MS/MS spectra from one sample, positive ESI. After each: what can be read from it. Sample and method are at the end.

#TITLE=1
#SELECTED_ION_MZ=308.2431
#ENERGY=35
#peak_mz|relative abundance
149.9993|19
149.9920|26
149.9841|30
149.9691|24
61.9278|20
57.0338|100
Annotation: Best ion formula, uncertain: C15H34NO5+. This ion alone may not settle the call. Much of the strong signal is not assigned to this ion. Observed at 14.4 min.

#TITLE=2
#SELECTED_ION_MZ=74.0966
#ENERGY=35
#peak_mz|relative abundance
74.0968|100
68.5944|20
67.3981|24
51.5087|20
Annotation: Best ion formula, uncertain: C4H12N+. This scan alone may not settle the call. Observed at 14.4 min.

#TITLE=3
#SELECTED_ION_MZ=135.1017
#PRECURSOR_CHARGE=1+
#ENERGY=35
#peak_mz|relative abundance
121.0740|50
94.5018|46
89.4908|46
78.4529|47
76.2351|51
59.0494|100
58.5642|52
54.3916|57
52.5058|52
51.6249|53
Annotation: Composition C6H15O3+; not identified further. This scan alone may not settle the call. Much of the strong signal is not assigned to this ion. Observed at 14.5 min.

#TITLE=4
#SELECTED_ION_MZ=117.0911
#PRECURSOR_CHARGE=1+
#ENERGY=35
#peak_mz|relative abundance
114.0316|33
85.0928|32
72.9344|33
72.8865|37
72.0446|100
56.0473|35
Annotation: Ion C6H13O2+, likely [M+H]+ of C6H12O2; structure open. Much of the strong signal is not assigned to this ion. Observed at 14.5 min.

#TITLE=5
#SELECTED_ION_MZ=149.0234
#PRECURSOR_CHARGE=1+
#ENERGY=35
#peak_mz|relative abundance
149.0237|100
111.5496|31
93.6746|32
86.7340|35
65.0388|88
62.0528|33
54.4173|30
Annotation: Composition C8H5O3+; not identified further. This scan alone may not settle the call. Observed at 14.4 min.

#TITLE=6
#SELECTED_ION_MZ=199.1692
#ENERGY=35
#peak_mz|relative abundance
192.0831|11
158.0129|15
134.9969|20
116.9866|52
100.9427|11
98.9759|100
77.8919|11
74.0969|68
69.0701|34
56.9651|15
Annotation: Best ion formula, uncertain: C12H23O2+. Much of the strong signal is not assigned to this ion. The spectrum may be mixed. Observed at 14.4 min.

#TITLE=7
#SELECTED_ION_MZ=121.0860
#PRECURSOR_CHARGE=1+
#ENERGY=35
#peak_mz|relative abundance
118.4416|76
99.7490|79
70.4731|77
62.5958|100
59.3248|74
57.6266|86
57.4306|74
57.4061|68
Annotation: Composition C5H13O3+; not identified further. This scan alone may not settle the call. Much of the strong signal is not assigned to this ion. Observed at 14.4 min.

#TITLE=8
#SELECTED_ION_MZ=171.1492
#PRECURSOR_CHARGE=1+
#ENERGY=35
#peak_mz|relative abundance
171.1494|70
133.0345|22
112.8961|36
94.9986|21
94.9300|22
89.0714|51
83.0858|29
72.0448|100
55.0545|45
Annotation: Tentatively 3-Cyclohexyl-1,1-dimethylurea, CN(C)C(=O)NC1CCCCC1 (C9H18N2O, [M+H]+). (p = 0.60). Observed at 14.4 min.
Fragment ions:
m/z 171.1494 precursor
m/z 89.0714 C3H9N2O+ (loss of C6H10)
m/z 83.0858 C6H11+ (loss of C3H8N2O)
m/z 72.0448 C3H6NO+ (loss of C6H13N)
m/z 55.0545 C4H7+
Candidates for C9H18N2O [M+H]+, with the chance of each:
3-Cyclohexyl-1,1-dimethylurea, CN(C)C(=O)NC1CCCCC1 (0.60)
N,N,4,4,6-pentamethyl-5,6-dihydro-1,3-oxazin-2-amine, CC1CC(C)(C)N=C(N(C)C)O1 (0.05)
other (0.35)

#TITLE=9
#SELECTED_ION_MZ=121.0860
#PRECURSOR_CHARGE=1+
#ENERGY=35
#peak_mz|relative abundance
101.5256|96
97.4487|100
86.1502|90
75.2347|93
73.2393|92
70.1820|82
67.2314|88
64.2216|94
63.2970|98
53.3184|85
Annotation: Best ion formula, uncertain: C5H13O3+. This scan alone may not settle the call. Much of the strong signal is not assigned to this ion. Observed at 14.5 min.

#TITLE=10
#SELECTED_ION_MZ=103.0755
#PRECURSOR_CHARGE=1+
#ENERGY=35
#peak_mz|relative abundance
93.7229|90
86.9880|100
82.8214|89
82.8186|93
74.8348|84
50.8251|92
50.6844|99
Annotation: Composition C5H11O2+; not identified further. This scan alone may not settle the call. Much of the strong signal is not assigned to this ion. Observed at 14.5 min.

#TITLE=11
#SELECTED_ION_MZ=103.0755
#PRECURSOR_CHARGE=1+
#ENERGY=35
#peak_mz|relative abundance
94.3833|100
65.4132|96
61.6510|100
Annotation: Composition C5H11O2+; not identified further. This scan alone may not settle the call. Much of the strong signal is not assigned to this ion. Observed at 14.4 min.

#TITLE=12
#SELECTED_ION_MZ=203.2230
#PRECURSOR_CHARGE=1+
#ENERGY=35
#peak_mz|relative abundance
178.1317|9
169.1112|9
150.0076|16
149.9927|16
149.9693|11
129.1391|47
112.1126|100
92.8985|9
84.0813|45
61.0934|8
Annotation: Composition C10H27N4+; not identified further. This scan alone may not settle the call. Much of the strong signal is not assigned to this ion. Observed at 14.5 min.

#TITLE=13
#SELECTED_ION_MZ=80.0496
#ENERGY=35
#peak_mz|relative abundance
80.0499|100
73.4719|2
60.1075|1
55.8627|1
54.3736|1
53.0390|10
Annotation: Composition C5H6N+; not identified further. This scan alone may not settle the call. (p = 0.98). Observed at 14.4 min.
Fragment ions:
m/z 80.0499 precursor
m/z 53.0390 C4H5+ (loss of HCN)

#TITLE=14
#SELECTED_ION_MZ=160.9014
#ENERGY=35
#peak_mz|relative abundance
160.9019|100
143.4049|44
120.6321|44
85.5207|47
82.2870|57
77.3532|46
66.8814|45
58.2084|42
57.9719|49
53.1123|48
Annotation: Reads as inorganic or metal-containing ion. This scan alone may not settle the call. (p = 0.78). Observed at 14.5 min.

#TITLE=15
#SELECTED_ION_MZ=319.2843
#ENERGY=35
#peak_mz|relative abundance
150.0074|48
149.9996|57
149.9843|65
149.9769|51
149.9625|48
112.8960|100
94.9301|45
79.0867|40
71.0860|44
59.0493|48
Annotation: Best ion formula, uncertain: C18H39O4+. This ion alone may not settle the call. Much of the strong signal is not assigned to this ion. Observed at 14.4 min.

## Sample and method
Organism: Vibrio cholerae
Acquired on: Thermo Fusion Orbitrap
Method: hilic pos
Material: bacterial cells
Strain: N16961 background
Run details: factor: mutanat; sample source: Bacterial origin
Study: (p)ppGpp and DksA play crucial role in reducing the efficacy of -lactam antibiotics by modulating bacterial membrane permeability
